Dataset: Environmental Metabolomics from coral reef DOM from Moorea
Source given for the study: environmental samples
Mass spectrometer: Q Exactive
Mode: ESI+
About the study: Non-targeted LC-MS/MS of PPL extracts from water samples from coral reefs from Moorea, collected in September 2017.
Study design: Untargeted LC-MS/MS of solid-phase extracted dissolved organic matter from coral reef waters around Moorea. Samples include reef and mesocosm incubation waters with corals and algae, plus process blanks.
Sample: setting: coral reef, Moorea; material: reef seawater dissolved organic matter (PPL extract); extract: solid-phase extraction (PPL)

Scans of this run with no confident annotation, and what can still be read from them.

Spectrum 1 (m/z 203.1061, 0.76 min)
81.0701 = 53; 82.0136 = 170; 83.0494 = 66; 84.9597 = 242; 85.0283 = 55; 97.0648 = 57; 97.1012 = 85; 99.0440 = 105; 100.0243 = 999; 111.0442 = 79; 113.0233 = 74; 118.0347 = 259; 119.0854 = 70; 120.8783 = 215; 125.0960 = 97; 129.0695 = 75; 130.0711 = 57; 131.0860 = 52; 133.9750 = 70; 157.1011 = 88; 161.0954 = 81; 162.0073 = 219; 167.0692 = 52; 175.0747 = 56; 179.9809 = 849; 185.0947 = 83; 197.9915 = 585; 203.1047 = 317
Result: Small ions: 157.1011 C12H13+, 131.0860 C10H11+, 129.0695 C10H9+, 125.0960 C8H13O+, 119.0854 C9H11+, 111.0442 C6H7O2+, 99.0440 C5H7O2+, 97.1012 C7H13+, 97.0648 C6H9O+, 85.0283 C4H5O2+, 83.0494 C5H7O+, 81.0701 C6H9+.

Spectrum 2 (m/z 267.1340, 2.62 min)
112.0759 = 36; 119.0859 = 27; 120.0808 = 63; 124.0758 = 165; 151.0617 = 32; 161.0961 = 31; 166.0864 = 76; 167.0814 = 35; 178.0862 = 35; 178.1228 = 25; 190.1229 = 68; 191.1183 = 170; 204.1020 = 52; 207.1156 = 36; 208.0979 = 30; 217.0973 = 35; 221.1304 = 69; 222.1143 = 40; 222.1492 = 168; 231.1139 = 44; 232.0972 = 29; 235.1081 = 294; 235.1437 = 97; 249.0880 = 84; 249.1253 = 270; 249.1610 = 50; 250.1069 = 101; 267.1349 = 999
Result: Small ions: 167.0814 C8H11N2O2+, 124.0758 C7H10NO+, 120.0808 C8H10N+, 119.0859 C9H11+, 112.0759 C6H10NO+. Possible markers: 120.0808 (phenylalanine immonium).

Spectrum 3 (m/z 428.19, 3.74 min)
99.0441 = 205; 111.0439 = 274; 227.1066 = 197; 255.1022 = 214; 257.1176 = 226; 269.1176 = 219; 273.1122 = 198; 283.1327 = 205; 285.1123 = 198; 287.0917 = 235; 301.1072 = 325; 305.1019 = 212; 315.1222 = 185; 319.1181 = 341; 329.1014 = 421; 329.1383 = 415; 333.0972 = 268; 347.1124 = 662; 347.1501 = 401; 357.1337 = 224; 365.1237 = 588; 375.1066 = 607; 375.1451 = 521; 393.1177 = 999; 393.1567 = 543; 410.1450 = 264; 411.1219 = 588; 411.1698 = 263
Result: Small ions: 111.0439 C6H7O2+, 99.0441 C5H7O2+.

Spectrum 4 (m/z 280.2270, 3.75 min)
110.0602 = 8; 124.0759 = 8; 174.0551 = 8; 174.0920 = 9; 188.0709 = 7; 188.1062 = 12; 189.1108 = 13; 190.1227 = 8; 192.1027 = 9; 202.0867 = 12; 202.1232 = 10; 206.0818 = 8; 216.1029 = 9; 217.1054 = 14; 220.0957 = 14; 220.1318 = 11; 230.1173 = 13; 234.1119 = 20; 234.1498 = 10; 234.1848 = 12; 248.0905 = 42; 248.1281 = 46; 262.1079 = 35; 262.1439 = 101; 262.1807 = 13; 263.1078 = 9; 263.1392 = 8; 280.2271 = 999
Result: Small ions: 124.0759 C7H10NO+, 110.0602 C6H8NO+.

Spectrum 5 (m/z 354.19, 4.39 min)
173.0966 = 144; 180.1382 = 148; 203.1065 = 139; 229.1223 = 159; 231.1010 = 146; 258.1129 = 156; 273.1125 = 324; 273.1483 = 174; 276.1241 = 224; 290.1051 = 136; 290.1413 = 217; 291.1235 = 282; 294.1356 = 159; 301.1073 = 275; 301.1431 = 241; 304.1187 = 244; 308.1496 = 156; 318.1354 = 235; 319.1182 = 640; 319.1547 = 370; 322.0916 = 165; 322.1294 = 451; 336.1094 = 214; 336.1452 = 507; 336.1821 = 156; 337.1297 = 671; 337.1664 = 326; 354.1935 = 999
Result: No annotation.

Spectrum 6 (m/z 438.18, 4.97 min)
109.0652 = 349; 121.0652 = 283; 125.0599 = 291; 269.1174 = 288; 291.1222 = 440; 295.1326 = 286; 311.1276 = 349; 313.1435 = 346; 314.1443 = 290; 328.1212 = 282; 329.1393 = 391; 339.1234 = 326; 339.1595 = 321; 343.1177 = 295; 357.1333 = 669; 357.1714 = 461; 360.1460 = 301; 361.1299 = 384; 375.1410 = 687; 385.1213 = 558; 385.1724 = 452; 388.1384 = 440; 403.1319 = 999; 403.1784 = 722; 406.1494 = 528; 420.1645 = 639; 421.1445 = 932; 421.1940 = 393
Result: Small ions: 125.0599 C7H9O2+, 121.0652 C8H9O+, 109.0652 C7H9O+.

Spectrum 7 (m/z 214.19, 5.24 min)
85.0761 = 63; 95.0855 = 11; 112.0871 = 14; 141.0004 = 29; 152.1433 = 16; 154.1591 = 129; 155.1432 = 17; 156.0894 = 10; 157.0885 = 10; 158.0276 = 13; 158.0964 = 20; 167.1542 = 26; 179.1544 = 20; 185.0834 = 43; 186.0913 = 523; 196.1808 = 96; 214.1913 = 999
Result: Small ions: 154.1591 C10H20N+, 85.0761 C4H9N2+.

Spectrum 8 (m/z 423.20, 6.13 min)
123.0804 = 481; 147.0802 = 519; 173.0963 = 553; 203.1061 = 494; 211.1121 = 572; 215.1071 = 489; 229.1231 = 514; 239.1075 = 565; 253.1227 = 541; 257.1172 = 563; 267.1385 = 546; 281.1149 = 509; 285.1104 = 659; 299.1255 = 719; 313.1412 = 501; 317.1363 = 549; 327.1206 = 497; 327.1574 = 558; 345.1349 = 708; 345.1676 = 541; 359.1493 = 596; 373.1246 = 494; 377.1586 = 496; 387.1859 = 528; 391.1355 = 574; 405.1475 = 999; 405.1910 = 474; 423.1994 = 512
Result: Likely calcium adduct ion: CaC16H35N2O8+.

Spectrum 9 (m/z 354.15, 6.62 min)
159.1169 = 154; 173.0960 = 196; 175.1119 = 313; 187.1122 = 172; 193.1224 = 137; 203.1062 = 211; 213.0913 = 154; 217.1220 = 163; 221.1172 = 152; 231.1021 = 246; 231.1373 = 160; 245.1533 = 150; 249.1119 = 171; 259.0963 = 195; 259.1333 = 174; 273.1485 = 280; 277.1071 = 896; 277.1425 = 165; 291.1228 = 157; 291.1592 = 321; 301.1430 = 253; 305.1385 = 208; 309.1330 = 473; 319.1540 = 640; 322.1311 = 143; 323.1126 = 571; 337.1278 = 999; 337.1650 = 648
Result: Likely calcium adduct ion: CaC12H30N2O5S+.

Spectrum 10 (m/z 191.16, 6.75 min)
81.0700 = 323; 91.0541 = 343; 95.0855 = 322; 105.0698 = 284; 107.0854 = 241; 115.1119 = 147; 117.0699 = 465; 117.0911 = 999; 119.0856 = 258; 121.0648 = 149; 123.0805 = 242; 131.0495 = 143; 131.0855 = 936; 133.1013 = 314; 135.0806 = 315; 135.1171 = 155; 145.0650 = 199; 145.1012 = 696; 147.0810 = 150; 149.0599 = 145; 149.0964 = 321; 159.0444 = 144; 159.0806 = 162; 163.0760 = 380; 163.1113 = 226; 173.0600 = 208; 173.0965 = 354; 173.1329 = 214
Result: Not annotated.

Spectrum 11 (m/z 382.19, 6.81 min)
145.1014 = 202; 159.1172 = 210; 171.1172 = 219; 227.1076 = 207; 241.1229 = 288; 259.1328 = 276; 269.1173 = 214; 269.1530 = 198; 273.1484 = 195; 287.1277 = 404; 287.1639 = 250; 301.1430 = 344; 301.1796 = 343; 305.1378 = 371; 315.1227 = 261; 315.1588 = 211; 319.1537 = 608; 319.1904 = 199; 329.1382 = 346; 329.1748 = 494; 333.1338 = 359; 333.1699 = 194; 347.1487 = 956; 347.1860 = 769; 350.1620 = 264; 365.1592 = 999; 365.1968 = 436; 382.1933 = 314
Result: Likely calcium adduct ion: CaC18H32NO5+.

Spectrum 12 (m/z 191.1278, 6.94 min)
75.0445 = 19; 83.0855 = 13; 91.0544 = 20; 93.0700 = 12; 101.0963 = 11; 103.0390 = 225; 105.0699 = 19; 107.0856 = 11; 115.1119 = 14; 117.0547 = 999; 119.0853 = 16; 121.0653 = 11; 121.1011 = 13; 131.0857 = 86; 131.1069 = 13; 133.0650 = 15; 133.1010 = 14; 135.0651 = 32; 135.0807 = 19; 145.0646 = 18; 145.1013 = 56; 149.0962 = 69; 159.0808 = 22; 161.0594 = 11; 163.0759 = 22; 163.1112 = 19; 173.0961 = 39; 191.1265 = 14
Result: Small ions: 117.0547 C5H9O3+, 103.0390 C4H7O3+.

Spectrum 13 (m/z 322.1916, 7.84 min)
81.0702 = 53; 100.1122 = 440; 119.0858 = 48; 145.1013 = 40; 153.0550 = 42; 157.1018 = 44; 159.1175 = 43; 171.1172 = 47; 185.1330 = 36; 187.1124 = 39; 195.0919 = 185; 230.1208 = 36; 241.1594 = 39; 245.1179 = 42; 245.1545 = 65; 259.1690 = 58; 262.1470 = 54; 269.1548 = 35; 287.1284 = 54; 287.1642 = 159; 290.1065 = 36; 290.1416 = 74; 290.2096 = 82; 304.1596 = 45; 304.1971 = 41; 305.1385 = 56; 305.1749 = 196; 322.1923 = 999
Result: Small ions: 171.1172 C13H15+, 159.1175 C12H15+, 157.1018 C12H13+, 145.1013 C11H13+, 119.0858 C9H11+, 100.1122 C6H14N+, 81.0702 C6H9+.

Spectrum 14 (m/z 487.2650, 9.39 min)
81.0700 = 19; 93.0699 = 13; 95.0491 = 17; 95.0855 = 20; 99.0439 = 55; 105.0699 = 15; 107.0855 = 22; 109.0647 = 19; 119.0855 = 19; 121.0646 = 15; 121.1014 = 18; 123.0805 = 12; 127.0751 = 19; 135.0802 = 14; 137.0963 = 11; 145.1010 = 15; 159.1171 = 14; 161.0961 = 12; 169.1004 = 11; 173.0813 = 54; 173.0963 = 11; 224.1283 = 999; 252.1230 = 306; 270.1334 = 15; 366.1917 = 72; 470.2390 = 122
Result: Small ions: 99.0439 C5H7O2+.

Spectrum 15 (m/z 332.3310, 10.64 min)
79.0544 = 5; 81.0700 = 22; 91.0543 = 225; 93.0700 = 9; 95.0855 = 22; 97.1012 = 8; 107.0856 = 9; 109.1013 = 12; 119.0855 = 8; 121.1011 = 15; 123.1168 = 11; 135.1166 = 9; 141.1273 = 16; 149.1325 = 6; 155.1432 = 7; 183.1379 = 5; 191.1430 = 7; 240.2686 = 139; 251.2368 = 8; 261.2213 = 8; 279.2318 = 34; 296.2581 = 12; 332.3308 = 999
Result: Small ions: 123.1168 C9H15+, 121.1011 C9H13+, 109.1013 C8H13+, 95.0855 C7H11+, 91.0543 C7H7+, 81.0700 C6H9+. Possible markers: 91.0543 (benzyl or tropylium).

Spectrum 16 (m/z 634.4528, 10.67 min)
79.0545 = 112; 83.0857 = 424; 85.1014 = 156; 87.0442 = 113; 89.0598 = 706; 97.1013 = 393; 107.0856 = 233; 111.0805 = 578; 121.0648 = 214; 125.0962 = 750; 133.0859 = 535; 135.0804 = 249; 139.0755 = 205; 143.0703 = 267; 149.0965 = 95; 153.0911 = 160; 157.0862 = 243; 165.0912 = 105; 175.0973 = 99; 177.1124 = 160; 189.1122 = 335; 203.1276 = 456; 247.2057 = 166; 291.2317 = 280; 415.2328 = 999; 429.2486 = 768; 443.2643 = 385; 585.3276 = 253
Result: Small ions: 157.0862 C8H13O3+, 149.0965 C10H13O+, 143.0703 C7H11O3+, 135.0804 C9H11O+, 133.0859 C6H13O3+, 125.0962 C8H13O+, 121.0648 C8H9O+, 111.0805 C7H11O+, 107.0856 C8H11+, 97.1013 C7H13+, 89.0598 C4H9O2+, 87.0442 C4H7O2+, 85.1014 C6H13+, 83.0857 C6H11+, 79.0545 C6H7+. Possible markers: 133.0859 (polyethylene glycol unit), 89.0598 (polyethylene glycol unit).

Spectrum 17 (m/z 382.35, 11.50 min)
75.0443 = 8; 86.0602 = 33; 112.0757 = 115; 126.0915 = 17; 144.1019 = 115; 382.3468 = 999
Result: Small ions: 144.1019 C7H14NO2+, 126.0915 C7H12NO+, 112.0757 C6H10NO+, 86.0602 C4H8NO+, 75.0443 C3H7O2+.

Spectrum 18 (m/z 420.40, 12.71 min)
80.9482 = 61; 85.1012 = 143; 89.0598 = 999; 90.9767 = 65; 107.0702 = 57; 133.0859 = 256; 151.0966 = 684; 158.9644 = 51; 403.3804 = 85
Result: Small ions: 151.0966 C6H15O4+, 133.0859 C6H13O3+, 107.0702 C4H11O3+, 89.0598 C4H9O2+, 85.1012 C6H13+. Possible markers: 133.0859 (polyethylene glycol unit), 89.0598 (polyethylene glycol unit).
